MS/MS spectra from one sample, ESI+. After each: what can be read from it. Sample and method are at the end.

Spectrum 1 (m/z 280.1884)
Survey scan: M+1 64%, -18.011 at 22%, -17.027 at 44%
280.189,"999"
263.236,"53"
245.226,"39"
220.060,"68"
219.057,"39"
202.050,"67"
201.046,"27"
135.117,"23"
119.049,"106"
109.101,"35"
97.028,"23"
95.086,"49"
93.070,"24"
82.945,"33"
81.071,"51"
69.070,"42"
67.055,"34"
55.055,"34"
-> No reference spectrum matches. No confident formula. Small ions: 109.101 C8H13+, 95.086 C7H11+, 81.071 C6H9+, 69.070 C5H9+, 67.055 C5H7+, 55.055 C4H7+. Retention 6.5 min. CE 40.

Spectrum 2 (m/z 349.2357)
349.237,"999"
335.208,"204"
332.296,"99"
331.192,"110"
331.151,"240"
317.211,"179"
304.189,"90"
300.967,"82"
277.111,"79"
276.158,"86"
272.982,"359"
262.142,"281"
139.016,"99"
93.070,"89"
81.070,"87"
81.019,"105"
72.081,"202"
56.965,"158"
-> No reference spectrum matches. No confident formula. Precursor loses CH4O to 317.211. Small ions: 93.070 C7H9+, 81.070 C6H9+, 72.081 C4H10N+. The spectrum may be mixed. Retention 6.6 min. CE 40.

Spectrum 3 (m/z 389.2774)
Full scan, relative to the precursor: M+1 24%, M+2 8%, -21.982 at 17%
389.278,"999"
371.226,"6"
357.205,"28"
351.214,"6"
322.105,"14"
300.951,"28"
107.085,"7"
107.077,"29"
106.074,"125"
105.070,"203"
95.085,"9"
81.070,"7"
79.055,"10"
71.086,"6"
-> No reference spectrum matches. Candidate ion formulas, none certain: C21H38N2NaO3+ (55% of fragment height). Small ions: 105.070 C8H9+. Retention 6.5 min. CE 40.

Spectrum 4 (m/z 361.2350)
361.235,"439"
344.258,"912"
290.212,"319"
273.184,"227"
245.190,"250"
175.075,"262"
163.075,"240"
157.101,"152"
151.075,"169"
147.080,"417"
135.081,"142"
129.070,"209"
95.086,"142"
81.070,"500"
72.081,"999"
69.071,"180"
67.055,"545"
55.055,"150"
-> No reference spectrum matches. No confident formula. Small ions: 135.081 C9H11O+, 129.070 C10H9+, 95.086 C7H11+, 81.070 C6H9+, 72.081 C4H10N+, 69.071 C5H9+, 67.055 C5H7+, 55.055 C4H7+. The spectrum may be mixed. Retention 6.5 min. CE 40.

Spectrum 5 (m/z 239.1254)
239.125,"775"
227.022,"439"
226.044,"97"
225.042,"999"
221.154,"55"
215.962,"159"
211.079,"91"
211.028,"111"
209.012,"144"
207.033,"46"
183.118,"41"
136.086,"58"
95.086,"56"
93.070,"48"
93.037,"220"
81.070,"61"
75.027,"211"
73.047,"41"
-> Likely siloxane background ion. The spectrum may be mixed. Retention 6.6 min. CE 40.

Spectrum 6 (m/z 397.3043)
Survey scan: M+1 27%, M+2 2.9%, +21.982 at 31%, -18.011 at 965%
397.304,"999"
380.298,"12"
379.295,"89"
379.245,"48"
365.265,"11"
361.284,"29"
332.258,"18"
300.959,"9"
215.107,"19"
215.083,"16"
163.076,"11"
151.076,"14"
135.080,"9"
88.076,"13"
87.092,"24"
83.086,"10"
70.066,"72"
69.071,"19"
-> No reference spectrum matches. No confident formula. Precursor loses H2O to 379.295, 2 H2O to 361.284. Small ions: 135.080 C9H11O+, 88.076 C4H10NO+, 87.092 C4H11N2+, 83.086 C6H11+, 70.066 C4H8N+, 69.071 C5H9+. Possible markers: 70.066 (proline immonium). Retention 6.5 min. CE 40.

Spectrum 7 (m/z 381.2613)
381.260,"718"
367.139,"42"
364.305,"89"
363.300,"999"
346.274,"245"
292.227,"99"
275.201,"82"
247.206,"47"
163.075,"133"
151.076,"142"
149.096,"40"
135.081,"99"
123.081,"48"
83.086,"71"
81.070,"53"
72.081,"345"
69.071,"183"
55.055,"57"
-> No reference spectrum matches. No confident formula. Small ions: 135.081 C9H11O+, 83.086 C6H11+, 81.070 C6H9+, 72.081 C4H10N+, 69.071 C5H9+. The spectrum may be mixed. Retention 6.6 min. CE 40.

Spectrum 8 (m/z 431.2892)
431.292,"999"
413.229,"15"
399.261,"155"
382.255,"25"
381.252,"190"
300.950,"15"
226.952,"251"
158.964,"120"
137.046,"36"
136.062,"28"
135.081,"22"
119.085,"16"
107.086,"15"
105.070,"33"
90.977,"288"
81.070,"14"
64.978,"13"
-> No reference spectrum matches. No confident formula. Small ions: 137.046 C5H5N4O+, 136.062 C5H6N5+, 135.081 C9H11O+, 119.085 C9H11+, 107.086 C8H11+, 105.070 C8H9+. The spectrum may be mixed. Retention 6.6 min. CE 40.

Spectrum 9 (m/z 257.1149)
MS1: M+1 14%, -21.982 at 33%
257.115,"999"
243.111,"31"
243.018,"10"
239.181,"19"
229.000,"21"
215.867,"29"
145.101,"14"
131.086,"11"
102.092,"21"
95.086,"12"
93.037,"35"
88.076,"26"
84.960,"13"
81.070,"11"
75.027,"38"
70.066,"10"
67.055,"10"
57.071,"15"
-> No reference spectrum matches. No confident formula. Small ions: 131.086 C10H11+, 102.092 C5H12NO+, 95.086 C7H11+, 88.076 C4H10NO+, 81.070 C6H9+, 70.066 C4H8N+, 67.055 C5H7+. Possible markers: 70.066 (proline immonium). Retention 6.6 min. CE 40.

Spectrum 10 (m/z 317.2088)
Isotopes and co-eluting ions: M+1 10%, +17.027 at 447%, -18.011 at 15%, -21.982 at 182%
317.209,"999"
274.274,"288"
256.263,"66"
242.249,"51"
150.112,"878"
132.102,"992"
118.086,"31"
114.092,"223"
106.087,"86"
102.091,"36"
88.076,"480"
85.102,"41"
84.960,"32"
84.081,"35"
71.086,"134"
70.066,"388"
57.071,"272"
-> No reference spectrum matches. No confident formula. Small ions: 150.112 C6H16NO3+, 132.102 C6H14NO2+, 114.092 C6H12NO+, 106.087 C4H12NO2+, 88.076 C4H10NO+, 71.086 C5H11+, 70.066 C4H8N+, 57.071 C4H9+. Possible markers: 70.066 (proline immonium). Retention 6.6 min. CE 40.

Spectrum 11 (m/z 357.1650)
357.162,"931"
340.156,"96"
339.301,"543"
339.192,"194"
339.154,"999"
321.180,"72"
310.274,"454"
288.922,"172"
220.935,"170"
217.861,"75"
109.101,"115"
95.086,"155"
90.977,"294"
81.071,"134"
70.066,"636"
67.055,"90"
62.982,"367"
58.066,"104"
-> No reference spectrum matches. No confident formula. Small ions: 109.101 C8H13+, 95.086 C7H11+, 81.071 C6H9+, 70.066 C4H8N+, 67.055 C5H7+, 58.066 C3H8N+. Possible markers: 70.066 (proline immonium). The spectrum may be mixed. Retention 6.5 min. CE 40.

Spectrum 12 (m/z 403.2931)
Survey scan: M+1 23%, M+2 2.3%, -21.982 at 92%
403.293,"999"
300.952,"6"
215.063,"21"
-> The ion is C22H40N2NaO3+. This scan alone may not settle the call. Retention 6.6 min. CE 40.

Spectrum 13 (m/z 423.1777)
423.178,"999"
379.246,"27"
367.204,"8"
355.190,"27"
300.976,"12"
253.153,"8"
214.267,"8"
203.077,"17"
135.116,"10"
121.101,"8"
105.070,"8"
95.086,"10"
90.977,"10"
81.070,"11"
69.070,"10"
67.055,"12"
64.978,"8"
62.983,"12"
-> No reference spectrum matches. No confident formula. Small ions: 105.070 C8H9+, 95.086 C7H11+, 81.070 C6H9+, 69.070 C5H9+, 67.055 C5H7+. The spectrum may be mixed. Retention 6.6 min. CE 40.

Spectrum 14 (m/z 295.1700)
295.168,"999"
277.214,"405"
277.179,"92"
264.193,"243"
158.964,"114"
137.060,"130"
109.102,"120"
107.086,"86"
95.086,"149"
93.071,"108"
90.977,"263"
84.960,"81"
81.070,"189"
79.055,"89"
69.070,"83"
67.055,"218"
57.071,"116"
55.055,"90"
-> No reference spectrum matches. No confident formula. Small ions: 109.102 C8H13+, 107.086 C8H11+, 95.086 C7H11+, 93.071 C7H9+, 81.070 C6H9+, 79.055 C6H7+, 69.070 C5H9+, 67.055 C5H7+, 57.071 C4H9+, 55.055 C4H7+. The spectrum may be mixed. Retention 6.6 min. CE 40.

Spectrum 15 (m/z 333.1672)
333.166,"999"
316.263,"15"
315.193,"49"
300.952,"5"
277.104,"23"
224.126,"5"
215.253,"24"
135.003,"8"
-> The ion is C17H26NaO5+. Another ion of the same compound would help confirm this. The spectrum may be mixed. Retention 6.6 min. CE 40.

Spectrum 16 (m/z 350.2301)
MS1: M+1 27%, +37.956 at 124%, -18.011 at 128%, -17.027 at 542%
350.231,"999" (precursor)
337.206,"50"
333.206,"59" (C18H30NaO4+)
333.166,"74"
332.220,"42" (C18H31NNaO3+)
319.193,"50"
304.188,"82" (C16H27NNaO3+)
300.975,"41"
290.172,"45" (C15H25NNaO3+)
282.905,"77"
276.159,"66"
274.979,"84"
272.982,"50"
262.142,"326" (C13H21NNaO3+)
194.116,"44" (C9H17NNaO2+)
94.027,"80" (C3H5NNaO+)
90.977,"117"
81.019,"173" (CH5O4+)
-> Ion formula probably C18H33NNaO4+. Another ion of the same compound would help confirm this. Retention 6.6 min. CE 40.

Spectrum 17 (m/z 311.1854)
293.211,"37"
293.175,"124" (C17H25O4+)
275.200,"41"
255.123,"289" (C13H19O5+)
238.116,"41"
237.112,"792" (C13H17O4+)
215.179,"77"
210.121,"48"
209.117,"999" (C12H17O3+)
191.107,"108" (C12H15O2+)
181.122,"70" (C11H17O2+)
181.050,"40" (C9H9O4+)
153.055,"143" (C8H9O3+)
125.060,"54" (C7H9O2+)
111.044,"141" (C6H7O2+)
93.070,"34"
83.050,"45" (C5H7O+)
57.071,"224" (C4H9+)
-> C17H27O5+; most likely C17H26O5 as [M+H]+. No structure assigned. The spectrum may be mixed. Retention 6.6 min. CE 40.

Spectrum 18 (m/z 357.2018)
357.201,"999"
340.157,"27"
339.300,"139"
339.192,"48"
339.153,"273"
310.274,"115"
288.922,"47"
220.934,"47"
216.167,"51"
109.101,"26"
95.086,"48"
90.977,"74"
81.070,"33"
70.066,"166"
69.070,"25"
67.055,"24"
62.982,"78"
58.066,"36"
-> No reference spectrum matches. No confident formula. Small ions: 109.101 C8H13+, 95.086 C7H11+, 81.070 C6H9+, 70.066 C4H8N+, 69.070 C5H9+, 67.055 C5H7+, 58.066 C3H8N+. Possible markers: 70.066 (proline immonium). The spectrum may be mixed. Retention 6.5 min. CE 40.

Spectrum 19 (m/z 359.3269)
359.326,"999" (precursor)
342.242,"401"
341.316,"556" (C20H41N2O2+)
324.290,"586" (C20H38NO2+)
271.169,"186"
213.749,"214"
201.091,"256"
175.075,"216"
159.081,"122"
147.080,"197" (C10H11O+)
145.065,"200"
109.101,"109" (C8H13+)
95.086,"206" (C7H11+)
81.070,"171" (C6H9+)
72.081,"770" (C4H10N+)
70.066,"150" (C4H8N+)
67.055,"165" (C5H7+)
55.055,"119" (C4H7+)
-> C20H43N2O3+; most likely C20H42N2O3 as [M+H]+. No structure assigned. The spectrum may be mixed. Retention 6.6 min. CE 40.

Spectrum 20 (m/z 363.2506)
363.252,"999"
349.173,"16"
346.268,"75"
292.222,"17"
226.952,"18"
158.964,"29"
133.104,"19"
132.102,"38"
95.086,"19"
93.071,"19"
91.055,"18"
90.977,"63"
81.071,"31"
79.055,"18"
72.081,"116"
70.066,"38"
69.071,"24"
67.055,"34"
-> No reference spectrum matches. No confident formula. Small ions: 95.086 C7H11+, 93.071 C7H9+, 91.055 C7H7+, 81.071 C6H9+, 79.055 C6H7+, 72.081 C4H10N+, 70.066 C4H8N+, 69.071 C5H9+, 67.055 C5H7+. Possible markers: 91.055 (benzyl or tropylium), 70.066 (proline immonium). The spectrum may be mixed. Retention 6.5 min. CE 40.

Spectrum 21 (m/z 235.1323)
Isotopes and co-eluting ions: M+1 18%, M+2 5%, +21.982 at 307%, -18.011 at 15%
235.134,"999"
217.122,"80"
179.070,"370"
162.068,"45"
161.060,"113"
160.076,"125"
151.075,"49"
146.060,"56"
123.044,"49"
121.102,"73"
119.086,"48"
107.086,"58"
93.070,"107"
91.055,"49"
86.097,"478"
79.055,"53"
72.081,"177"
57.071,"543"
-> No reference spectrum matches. No confident formula. Precursor loses H2O to 217.122, C4H8 to 179.070. Small ions: 123.044 C7H7O2+, 121.102 C9H13+, 119.086 C9H11+, 107.086 C8H11+, 93.070 C7H9+, 91.055 C7H7+, 86.097 C5H12N+, 79.055 C6H7+, 72.081 C4H10N+, 57.071 C4H9+. Possible markers: 86.097 (leucine or isoleucine immonium). Retention 6.6 min. CE 40.

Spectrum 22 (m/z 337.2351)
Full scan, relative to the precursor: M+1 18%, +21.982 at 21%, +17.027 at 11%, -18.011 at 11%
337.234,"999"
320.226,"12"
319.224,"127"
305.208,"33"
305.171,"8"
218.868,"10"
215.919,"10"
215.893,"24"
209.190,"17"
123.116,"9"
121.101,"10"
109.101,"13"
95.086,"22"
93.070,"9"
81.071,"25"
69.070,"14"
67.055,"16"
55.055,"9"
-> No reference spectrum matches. No confident formula. Precursor loses H2O to 319.224. Small ions: 121.101 C9H13+, 109.101 C8H13+, 95.086 C7H11+, 93.070 C7H9+, 81.071 C6H9+, 69.070 C5H9+, 67.055 C5H7+, 55.055 C4H7+. Retention 6.6 min. CE 40.

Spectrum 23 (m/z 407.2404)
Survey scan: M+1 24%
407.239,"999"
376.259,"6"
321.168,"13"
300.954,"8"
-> Ion formula probably C21H36NaO6+. Retention 6.6 min. CE 40.

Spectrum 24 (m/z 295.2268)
277.215,"999"
277.178,"514"
216.060,"296"
137.096,"223" (C9H13O+)
137.060,"569" (C8H9O2+)
135.117,"201" (C10H15+)
109.101,"288" (C8H13+)
107.086,"314" (C8H11+)
95.086,"297" (C7H11+)
93.070,"289" (C7H9+)
90.977,"374"
85.065,"244" (C5H9O+)
84.960,"334"
81.070,"479" (C6H9+)
79.055,"267" (C6H7+)
67.055,"581" (C5H7+)
57.071,"296" (C4H9+)
55.055,"254" (C4H7+)
-> The ion is C18H31O3+. The spectrum may be mixed. Retention 6.5 min. CE 40.

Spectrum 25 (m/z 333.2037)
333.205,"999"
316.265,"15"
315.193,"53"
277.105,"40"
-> Ion formula probably C18H30NaO4+. The spectrum may be mixed. Retention 6.6 min. CE 40.

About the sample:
Source: Triticum aestivum
Mass spectrometer: Thermo Q Exactive HF-X Orbitrap
Material: grain
Extract: 80% methanol
Method: positive polarity, C18
Strain: Zhoumai 22
This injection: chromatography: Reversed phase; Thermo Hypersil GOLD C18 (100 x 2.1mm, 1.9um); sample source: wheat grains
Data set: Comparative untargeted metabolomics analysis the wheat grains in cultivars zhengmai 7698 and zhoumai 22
